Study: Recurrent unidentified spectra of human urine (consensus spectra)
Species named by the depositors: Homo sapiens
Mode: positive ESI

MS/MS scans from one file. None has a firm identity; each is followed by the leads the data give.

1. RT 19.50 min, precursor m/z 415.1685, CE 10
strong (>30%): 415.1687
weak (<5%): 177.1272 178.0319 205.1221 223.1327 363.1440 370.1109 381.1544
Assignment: Precursor loses C2H7N to 370.1109. [M+H]+ of C22H26N2O4S; best candidate, uncertain: Diltiazem, COc1ccc(C2Sc3ccccc3N(CCN(C)C)C(=O)C2OC(C)=O)cc1. (p = 0.64).
Ranked candidates for C22H26N2O4S [M+H]+: Diltiazem, COc1ccc(C2Sc3ccccc3N(CCN(C)C)C(=O)C2OC(C)=O)cc1 0.64; something else 0.36

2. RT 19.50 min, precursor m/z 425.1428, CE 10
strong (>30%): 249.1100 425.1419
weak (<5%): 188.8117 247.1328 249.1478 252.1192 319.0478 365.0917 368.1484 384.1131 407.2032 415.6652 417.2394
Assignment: Precursor loses C6H8O6 to 249.1100. Ion formula probably C18H26NaO10+. (p = 0.86)

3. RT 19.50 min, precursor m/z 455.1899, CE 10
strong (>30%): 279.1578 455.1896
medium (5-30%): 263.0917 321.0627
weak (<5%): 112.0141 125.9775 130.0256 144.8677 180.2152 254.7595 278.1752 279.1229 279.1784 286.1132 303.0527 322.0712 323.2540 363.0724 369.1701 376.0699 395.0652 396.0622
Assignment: Precursor loses C6H8O6 to 279.1578. Likely formula C20H32O10 ([M+Na]+, ion C20H32NaO10+). A better scan would help confirm this. (p = 0.77)
